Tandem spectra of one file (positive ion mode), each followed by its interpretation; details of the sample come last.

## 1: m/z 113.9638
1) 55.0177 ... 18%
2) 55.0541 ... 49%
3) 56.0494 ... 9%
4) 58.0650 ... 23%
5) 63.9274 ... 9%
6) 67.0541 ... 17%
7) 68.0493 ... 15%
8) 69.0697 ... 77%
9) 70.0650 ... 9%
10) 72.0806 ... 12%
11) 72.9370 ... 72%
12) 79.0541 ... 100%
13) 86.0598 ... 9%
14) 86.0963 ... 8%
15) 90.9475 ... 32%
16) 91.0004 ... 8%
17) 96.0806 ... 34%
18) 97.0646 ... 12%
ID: No annotation. Elutes at 657 s.

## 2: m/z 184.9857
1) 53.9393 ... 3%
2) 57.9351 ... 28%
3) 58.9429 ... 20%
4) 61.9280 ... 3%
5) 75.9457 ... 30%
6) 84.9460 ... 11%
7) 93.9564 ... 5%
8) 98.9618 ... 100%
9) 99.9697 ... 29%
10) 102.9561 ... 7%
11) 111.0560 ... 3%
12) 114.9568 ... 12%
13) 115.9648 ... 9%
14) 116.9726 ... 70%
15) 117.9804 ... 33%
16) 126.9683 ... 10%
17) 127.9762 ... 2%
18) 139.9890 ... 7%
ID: Likely inorganic or metal-containing ion. Elutes at 657 s.

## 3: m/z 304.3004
1) 58.0649 ... 39% <C3H8N+>
2) 91.0539 ... 100% <C7H7+>
3) 212.2374 ... 26% <C14H30N+ (C7H8 lost)>
4) 226.8939 ... 1%
5) 304.3005 ... 6% <C21H38N+ (precursor)>
ID: [M]+ of C21H38N; probably Benzododecinium, CCCCCCCCCCCC[N+](C)(C)Cc1ccccc1 or a near isomer. Elutes at 653 s.
Chance of each structure for C21H38N [M]+: Benzododecinium, CCCCCCCCCCCC[N+](C)(C)Cc1ccccc1 (82%) | none of these (18%)

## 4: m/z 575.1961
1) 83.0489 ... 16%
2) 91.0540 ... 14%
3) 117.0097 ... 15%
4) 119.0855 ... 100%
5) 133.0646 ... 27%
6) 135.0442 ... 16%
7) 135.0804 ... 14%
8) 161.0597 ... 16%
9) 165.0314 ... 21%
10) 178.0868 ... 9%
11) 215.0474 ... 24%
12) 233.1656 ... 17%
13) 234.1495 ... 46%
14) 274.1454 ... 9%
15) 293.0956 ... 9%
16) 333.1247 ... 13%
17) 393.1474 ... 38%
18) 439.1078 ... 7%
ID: Fragments with one fitting formula: 135.0804 C9H11O+, 119.0855 C9H11+, 91.0540 C7H7+, 83.0489 C5H7O+. Elutes at 650 s.

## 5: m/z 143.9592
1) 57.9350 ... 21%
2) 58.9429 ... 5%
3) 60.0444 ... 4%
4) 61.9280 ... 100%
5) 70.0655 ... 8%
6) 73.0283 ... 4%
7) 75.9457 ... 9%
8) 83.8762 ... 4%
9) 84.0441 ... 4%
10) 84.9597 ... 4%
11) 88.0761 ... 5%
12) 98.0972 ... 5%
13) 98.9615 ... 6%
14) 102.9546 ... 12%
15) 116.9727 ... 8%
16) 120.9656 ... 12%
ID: Likely inorganic or metal-containing ion. Elutes at 652 s.

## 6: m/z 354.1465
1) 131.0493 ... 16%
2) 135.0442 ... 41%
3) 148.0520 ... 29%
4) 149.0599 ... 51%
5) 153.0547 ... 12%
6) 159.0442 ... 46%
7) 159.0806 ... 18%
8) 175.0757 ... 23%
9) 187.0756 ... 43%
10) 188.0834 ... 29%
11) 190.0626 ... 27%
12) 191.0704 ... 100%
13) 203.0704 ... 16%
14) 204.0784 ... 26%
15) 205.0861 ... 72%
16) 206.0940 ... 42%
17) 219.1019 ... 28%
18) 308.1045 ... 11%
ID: Probably not a sample metabolite as such: calcium adduct ion, CaC15H26N2O5+. Elutes at 658 s.

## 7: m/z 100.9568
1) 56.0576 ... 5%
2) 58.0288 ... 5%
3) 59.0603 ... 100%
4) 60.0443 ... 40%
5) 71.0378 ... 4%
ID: Not annotated. Elutes at 662 s.

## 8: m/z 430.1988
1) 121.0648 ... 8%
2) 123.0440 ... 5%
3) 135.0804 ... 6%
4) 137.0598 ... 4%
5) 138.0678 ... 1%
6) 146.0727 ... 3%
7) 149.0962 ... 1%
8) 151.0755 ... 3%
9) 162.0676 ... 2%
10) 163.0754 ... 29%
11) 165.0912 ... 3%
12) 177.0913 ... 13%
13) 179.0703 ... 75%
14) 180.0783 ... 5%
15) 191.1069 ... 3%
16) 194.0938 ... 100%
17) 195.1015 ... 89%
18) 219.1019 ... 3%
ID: Fragments with one fitting formula: 135.0804 C9H11O+, 121.0648 C8H9O+. Ranked ion formulas (unconfirmed): C20H33NO7P+ (100% of fragment height). Elutes at 662 s.

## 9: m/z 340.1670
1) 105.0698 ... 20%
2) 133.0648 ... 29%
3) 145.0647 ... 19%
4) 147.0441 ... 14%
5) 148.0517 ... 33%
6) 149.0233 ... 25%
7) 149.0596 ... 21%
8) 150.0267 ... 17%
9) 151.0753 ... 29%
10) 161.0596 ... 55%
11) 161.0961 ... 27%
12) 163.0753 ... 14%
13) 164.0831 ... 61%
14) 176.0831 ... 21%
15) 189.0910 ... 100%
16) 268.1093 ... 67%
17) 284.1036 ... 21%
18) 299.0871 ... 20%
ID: Precursor loses C4H8 to 284.1036. Fragments with one fitting formula: 151.0753 C9H11O2+, 105.0698 C8H9+. Ranked ion formulas (unconfirmed): C19H22N3O3+ (92% of fragment height). Elutes at 656 s.

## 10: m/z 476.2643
1) 133.0647 ... 22% <C9H9O+>
2) 151.0753 ... 17% <C9H11O2+>
3) 161.0596 ... 39% <C10H9O2+>
4) 162.0675 ... 21% <C10H10O2+•>
5) 163.0752 ... 10% <C10H11O2+>
6) 165.0911 ... 18% <C10H13O2+>
7) 167.0704 ... 10% <C9H11O3+>
8) 178.0629 ... 5%
9) 178.0989 ... 7%
10) 179.0702 ... 13% <C10H11O3+>
11) 179.1066 ... 13% <C11H15O2+>
12) 192.0779 ... 15% <C11H12O3+•>
13) 193.0858 ... 74% <C11H13O3+>
14) 217.1224 ... 12% <C14H17O2+>
15) 283.0963 ... 6%
16) 287.1281 ... 7% <C17H19O4+>
17) 315.1217 ... 14% <C18H19O5+>
18) 330.1455 ... 100% <C19H22O5+•>
ID: Likely formula C26H34O7 ([M+NH4]+, ion C26H38NO7+). Elutes at 662 s.

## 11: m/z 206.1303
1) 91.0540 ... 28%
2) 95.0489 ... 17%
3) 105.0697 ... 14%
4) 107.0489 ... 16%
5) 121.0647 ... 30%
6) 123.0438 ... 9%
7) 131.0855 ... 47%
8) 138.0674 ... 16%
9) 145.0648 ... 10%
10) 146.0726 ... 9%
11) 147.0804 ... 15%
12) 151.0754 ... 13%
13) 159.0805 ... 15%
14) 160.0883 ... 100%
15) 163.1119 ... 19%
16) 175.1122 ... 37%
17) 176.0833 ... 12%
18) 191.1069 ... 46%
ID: Precursor loses C2H6O to 160.0883, C5H8 to 138.0674. Fragments with one fitting formula: 163.1119 C11H15O+, 151.0754 C9H11O2+, 131.0855 C10H11+, 121.0647 C8H9O+, 107.0489 C7H7O+, 105.0697 C8H9+, 95.0489 C6H7O+, 91.0540 C7H7+. Possible markers: 91.0540 (benzyl or tropylium). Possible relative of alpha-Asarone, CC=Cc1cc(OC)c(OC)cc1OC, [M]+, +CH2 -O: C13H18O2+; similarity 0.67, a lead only. Elutes at 666 s.

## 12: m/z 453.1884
1) 115.0541 ... 4% <C9H7+>
2) 133.0647 ... 33% <C9H9O+>
3) 151.0753 ... 15% <C9H11O2+>
4) 161.0596 ... 60% <C10H9O2+>
5) 162.0675 ... 36% <C10H10O2+•>
6) 163.0753 ... 7% <C10H11O2+>
7) 165.0910 ... 25% <C10H13O2+>
8) 167.0702 ... 18% <C9H11O3+>
9) 178.0625 ... 7%
10) 178.0989 ... 10%
11) 179.0703 ... 18% <C10H11O3+>
12) 179.1068 ... 21% <C11H15O2+>
13) 192.0780 ... 17% <C11H12O3+•>
14) 193.0858 ... 100% <C11H13O3+>
15) 217.1224 ... 8% <C14H17O2+>
16) 283.0968 ... 4% <C17H15O4+>
17) 315.1228 ... 12% <C18H19O5+>
18) 330.1458 ... 75% <C19H22O5+•>
ID: Likely formula C24H30O7 ([M+Na]+, ion C24H30NaO7+). Elutes at 663 s.
Chance of each structure for C24H30O7 [M+Na]+: Piperkadsin b, C=CCC1(C(C)C(OC(C)=O)c2ccc(OC)c(OC)c2)C=C(OC)C(OC)=CC1=O (19%) | C=CCc1cc(OC)c(OC)cc1OC(C)C(OC(C)=O)c1ccc(OC)c(OC)c1 (15%) | C=CCc1ccc(OC)c(OC(C)C(OC(C)=O)c2ccc(OC)c(OC)c2)c1OC (4%) | none of these (62%)

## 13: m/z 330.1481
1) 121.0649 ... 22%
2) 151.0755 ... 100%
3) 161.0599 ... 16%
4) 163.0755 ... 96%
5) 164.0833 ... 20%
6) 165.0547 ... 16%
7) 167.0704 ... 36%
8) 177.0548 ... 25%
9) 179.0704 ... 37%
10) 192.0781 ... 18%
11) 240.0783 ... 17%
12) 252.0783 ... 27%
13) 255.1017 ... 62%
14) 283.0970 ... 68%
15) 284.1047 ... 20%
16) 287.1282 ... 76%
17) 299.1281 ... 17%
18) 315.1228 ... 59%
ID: Precursor loses C2H6O to 284.1047. Fragments with one fitting formula: 167.0704 C9H11O3+, 151.0755 C9H11O2+, 121.0649 C8H9O+. Elutes at 661 s.

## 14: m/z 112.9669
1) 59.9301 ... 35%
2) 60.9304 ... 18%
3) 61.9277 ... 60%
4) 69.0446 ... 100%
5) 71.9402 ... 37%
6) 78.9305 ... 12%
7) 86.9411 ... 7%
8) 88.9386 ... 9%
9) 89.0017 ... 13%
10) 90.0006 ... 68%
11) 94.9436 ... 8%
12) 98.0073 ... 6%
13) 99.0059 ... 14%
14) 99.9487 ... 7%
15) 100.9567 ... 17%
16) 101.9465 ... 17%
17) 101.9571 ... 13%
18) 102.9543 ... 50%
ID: Likely inorganic or metal-containing ion. Elutes at 667 s.

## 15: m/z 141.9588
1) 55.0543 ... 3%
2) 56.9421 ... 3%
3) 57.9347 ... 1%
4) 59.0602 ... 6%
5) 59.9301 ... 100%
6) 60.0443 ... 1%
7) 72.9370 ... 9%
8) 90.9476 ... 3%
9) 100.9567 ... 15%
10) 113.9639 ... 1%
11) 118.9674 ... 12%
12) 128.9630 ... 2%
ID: Likely inorganic or metal-containing ion. Elutes at 653 s.

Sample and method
Source: Piper
Acquired on: Orbitrap ID-X
Preparation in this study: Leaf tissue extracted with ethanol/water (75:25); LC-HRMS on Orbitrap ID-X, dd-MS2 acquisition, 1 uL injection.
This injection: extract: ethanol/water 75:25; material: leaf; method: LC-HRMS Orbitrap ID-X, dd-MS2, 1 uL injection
Data set: Piper Plants LC-HRMS Screening
